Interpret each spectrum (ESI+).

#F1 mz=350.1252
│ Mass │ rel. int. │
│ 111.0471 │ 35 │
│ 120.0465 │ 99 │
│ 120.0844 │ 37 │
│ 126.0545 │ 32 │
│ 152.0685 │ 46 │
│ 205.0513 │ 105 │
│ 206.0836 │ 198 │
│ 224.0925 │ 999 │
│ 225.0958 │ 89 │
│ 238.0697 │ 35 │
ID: C17H20NO7+; most likely C17H19NO7 as [M+H]+. No structure assigned. Observed at 84 s.
Assigned peaks: 205.0513 = C11H9O4+ (loss of C6H11NO3) | 206.0836 = C11H12NO3+ (loss of C6H8O4) | 224.0925 = C11H14NO4+ (loss of C6H6O3)

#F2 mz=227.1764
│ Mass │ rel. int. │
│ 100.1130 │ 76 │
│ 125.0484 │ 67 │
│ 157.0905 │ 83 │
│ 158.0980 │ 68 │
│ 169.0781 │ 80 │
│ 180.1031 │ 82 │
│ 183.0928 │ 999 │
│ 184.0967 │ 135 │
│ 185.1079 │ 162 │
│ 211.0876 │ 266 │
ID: Tentative composition C12H23N2O2+. This ion alone may not settle the call. Much of the strong signal is not assigned to this ion. Observed at 89 s.

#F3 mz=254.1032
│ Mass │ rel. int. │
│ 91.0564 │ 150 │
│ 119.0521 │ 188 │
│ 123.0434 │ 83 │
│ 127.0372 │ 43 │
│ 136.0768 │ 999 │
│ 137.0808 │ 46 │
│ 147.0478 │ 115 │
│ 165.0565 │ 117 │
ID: Candidate ion formulas, none certain: C12H16NO5+ (48% of fragment height). Assuming C12H16NO5+: main product ions: 165.0565 C9H9O3+, 136.0768 C8H10NO+. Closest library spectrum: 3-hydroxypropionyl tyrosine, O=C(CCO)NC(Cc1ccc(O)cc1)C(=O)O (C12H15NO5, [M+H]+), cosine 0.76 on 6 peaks; too weak to name it. Observed at 102 s.

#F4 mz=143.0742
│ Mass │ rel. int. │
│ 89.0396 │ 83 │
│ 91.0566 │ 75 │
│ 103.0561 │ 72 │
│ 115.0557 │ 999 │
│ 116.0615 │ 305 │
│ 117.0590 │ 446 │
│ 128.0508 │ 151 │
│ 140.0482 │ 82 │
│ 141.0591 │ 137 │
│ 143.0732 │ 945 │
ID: Low-mass fragments fit 128.0508 C9H6N+, 115.0557 C9H7+, 89.0396 C7H5+. Formula: undetermined. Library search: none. Observed at 118 s.

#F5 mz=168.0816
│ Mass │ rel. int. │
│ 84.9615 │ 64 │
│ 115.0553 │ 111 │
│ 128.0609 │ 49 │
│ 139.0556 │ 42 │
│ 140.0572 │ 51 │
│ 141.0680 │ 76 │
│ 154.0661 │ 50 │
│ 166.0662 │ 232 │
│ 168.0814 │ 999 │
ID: C12H10N+; most likely C12H9N as [M+H]+. No structure assigned. Observed at 119 s.

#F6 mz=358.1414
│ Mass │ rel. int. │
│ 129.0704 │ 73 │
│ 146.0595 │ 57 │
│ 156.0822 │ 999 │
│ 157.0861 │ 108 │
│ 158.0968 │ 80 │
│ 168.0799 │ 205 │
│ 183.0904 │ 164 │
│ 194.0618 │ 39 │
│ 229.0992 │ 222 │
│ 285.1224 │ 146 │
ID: Tentative composition C18H20N3O5+. Observed at 157 s.
Assigned peaks: 129.0704 = C10H9+ | 156.0822 = C11H10N+ | 158.0968 = C11H12N+ | 168.0799 = C9H12O3+• | 183.0904 = C9H13NO3+• | 229.0992 = C13H13N2O2+ (loss of C5H7NO3)

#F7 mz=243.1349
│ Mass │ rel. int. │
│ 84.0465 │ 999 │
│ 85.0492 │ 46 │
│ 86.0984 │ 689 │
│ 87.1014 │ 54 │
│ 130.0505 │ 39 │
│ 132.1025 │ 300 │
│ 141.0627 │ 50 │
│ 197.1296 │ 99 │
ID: The ion is C11H19N2O4+. This scan alone may not settle the call. Much of the strong signal is not assigned to this ion. Observed at 179 s.

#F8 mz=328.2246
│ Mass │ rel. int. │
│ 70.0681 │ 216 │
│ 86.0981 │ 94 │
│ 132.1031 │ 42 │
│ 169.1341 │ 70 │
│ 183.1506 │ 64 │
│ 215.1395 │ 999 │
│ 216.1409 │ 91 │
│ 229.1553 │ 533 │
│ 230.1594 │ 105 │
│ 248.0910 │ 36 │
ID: [M+H]+ of C16H29N3O4; a weak lead is CCC(C)C(NC(=O)C1CCCN1C(=O)C(N)C(C)C)C(=O)O or something close to it. Observed at 183 s.
Chance of each structure for C16H29N3O4 [M+H]+: Ile-Pro-Val, CCC(C)C(N)C(=O)N1CCCC1C(=O)NC(C(=O)O)C(C)C, p=0.29 | Leu-Pro-Val, CC(C)CC(N)C(=O)N1CCCC1C(=O)NC(C(=O)O)C(C)C, p=0.10 | CCC(C)C(NC(=O)C1CCCN1C(=O)C(N)C(C)C)C(=O)O, p=0.03 | other, p=0.58
Assigned peaks: 132.1031 = C6H14NO2+ (loss of C10H16N2O2) | 169.1341 = C9H17N2O+ (loss of C7H13NO3) | 183.1506 = C10H19N2O+ (loss of C6H11NO3) | 215.1395 = C10H19N2O3+ (loss of C6H11NO) | 229.1553 = C11H21N2O3+ (loss of C5H9NO)

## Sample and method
Source given for the study: food metagenome
Instrument: maXis
Run details: food category: food_source_plant; extract: ethanol-water (9:1); material: Teriyaki_sauce; setting: liquid; method: C18 reverse phase UHPLC, ESI positive, Bruker maXis impact HD
Project: GFOP - Food - Beverage - Data set 1
Repository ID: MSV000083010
